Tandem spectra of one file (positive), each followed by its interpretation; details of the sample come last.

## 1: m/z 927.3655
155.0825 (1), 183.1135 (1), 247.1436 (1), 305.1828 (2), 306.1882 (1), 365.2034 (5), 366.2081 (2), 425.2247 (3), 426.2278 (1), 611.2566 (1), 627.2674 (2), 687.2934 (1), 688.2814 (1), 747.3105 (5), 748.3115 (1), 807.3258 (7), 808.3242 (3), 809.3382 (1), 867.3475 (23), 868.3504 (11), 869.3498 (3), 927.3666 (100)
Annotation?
Precursor loses C2H4O2 to 867.3475, C6H12O6 to 747.3105. No confident formula. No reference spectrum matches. RT 5.9 min.

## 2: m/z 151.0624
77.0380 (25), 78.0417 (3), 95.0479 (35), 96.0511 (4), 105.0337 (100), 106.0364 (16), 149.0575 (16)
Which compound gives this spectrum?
C6H7N4O+; most likely C6H6N4O as [M+H]+. No structure assigned. A better scan would help confirm this. Confidence 0.82. RT 6.0 min.

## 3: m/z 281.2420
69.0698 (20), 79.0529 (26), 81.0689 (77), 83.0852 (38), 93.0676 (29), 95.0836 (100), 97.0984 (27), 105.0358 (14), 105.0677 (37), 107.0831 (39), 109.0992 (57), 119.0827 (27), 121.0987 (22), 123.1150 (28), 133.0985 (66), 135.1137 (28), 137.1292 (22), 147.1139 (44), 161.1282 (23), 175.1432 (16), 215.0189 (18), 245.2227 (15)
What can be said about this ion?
Precursor loses 2 H2O to 245.2227. Low-mass fragments fit 69.0698 C5H9+. No confident formula. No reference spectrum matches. RT 6.1 min.

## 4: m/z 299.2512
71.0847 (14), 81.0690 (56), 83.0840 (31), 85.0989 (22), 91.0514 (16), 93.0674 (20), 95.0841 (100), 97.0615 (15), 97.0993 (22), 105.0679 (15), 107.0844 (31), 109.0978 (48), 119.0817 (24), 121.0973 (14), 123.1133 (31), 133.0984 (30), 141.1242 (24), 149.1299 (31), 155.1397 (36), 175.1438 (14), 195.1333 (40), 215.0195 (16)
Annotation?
Low-mass fragments fit 83.0840 C6H11+, 71.0847 C5H11+. No confident formula. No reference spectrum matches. RT 6.2 min.

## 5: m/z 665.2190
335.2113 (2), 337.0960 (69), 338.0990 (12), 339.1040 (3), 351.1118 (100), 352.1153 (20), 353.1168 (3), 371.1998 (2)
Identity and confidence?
Candidate ion formulas, none certain: C42H33O8+ (score 0.10, explains 95%). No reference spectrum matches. RT 6.4 min.

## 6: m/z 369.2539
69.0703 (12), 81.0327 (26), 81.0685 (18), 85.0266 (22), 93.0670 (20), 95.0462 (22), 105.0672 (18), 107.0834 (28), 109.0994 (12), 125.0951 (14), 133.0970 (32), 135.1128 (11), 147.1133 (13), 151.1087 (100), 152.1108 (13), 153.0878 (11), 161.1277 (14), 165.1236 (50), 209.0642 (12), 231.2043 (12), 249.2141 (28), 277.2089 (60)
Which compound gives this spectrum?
Low-mass fragments fit 69.0703 C5H9+. No confident formula. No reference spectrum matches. RT 6.4 min.

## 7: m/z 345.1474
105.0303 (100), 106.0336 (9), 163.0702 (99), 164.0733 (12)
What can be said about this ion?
Candidate ion formulas, none certain: C15H25N2O5S+ (score 0.21, explains 97%). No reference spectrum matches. RT 6.8 min.

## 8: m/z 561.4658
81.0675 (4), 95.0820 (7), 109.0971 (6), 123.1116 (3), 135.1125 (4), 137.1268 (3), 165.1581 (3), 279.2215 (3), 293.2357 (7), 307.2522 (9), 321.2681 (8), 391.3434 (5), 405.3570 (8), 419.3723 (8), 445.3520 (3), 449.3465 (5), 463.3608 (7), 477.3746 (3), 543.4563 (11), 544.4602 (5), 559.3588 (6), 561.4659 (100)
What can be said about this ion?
Precursor loses H2O to 543.4563. No confident formula. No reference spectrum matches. RT 6.9 min.

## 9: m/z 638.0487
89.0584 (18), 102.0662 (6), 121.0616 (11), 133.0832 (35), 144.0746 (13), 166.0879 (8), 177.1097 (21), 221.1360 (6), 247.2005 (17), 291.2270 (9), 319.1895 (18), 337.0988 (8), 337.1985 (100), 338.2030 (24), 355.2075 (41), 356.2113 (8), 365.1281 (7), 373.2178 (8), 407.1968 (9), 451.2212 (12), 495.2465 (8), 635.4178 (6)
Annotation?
Low-mass fragments fit 89.0584 C4H9O2+. Possible markers: 89.0584 (polyethylene glycol unit). No confident formula. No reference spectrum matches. RT 6.9 min.

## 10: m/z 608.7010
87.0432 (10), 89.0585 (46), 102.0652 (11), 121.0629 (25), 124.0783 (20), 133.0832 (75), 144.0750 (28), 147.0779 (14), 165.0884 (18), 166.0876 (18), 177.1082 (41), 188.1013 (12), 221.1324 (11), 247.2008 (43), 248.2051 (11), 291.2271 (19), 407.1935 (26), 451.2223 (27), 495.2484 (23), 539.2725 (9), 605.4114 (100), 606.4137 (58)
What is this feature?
Low-mass fragments fit 89.0585 C4H9O2+, 87.0432 C4H7O2+. Possible markers: 89.0585 (polyethylene glycol unit). No confident formula. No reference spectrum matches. RT 6.9 min.

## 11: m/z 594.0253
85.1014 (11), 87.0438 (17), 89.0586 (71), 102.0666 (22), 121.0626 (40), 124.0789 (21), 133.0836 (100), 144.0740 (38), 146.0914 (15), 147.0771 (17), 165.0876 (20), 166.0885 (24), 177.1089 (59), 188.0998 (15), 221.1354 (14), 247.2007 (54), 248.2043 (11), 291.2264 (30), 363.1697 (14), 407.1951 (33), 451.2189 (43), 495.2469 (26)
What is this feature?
Low-mass fragments fit 89.0586 C4H9O2+, 87.0438 C4H7O2+, 85.1014 C6H13+. Possible markers: 89.0586 (polyethylene glycol unit). No confident formula. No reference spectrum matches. RT 6.9 min.

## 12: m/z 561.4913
81.0712 (6, C6H9+), 89.0606 (9), 95.0866 (9, C7H11+), 109.1022 (6, C8H13+), 121.0657 (8, C8H9O+), 123.1184 (4, C9H15+), 133.0876 (11), 135.1176 (5, C10H15+), 177.1142 (5), 247.2081 (5, C17H27O+), 293.2504 (7, C19H33O2+), 307.2655 (11, C20H35O2+), 321.2811 (7, C21H37O2+), 405.3763 (7, C27H49O2+), 419.3927 (9, C28H51O2+), 433.4070 (6, C29H53O2+), 435.3501 (4, C27H47O4+), 449.3654 (7, C28H49O4+), 463.3838 (5, C29H51O4+), 543.4822 (13, C36H63O3+), 544.4843 (5), 561.4924 (100, precursor)
Which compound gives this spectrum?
Composition C36H65O4+; not identified further. A better scan would help confirm this. Confidence 0.97. RT 6.9 min.

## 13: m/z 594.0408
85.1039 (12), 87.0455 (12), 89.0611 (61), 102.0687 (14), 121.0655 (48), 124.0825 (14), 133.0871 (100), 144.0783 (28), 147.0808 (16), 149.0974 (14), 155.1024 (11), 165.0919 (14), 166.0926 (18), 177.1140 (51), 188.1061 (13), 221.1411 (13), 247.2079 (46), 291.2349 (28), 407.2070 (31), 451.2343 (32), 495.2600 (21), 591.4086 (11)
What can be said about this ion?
Low-mass fragments fit 89.0611 C4H9O2+, 87.0455 C4H7O2+. Possible markers: 89.0611 (polyethylene glycol unit). No confident formula. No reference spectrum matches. RT 6.9 min.

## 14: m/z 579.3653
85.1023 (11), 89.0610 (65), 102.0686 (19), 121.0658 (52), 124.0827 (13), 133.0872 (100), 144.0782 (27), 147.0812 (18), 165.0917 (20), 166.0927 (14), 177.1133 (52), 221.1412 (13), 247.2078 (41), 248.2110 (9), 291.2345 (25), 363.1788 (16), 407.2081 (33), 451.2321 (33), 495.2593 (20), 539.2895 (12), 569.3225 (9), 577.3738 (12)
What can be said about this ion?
Low-mass fragments fit 89.0610 C4H9O2+, 85.1023 C6H13+. Possible markers: 89.0610 (polyethylene glycol unit). No confident formula. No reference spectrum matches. RT 6.9 min.

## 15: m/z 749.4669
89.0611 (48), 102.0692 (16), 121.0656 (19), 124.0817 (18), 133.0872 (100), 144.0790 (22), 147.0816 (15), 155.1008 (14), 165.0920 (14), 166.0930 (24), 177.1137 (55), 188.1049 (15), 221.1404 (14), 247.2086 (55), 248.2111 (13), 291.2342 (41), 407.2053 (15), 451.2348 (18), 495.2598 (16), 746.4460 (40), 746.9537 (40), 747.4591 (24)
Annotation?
Low-mass fragments fit 89.0611 C4H9O2+. Possible markers: 89.0611 (polyethylene glycol unit). No confident formula. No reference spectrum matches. RT 6.9 min.

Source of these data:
Organism: Homo sapiens
Mass spectrometer: maXis
Preparation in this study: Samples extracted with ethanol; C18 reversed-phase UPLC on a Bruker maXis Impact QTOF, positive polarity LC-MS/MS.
Clinical group: healthy late preterm infant
Material: oral cavity swab
Method: C18 RP-UPLC maXis Impact positive mode
Tags: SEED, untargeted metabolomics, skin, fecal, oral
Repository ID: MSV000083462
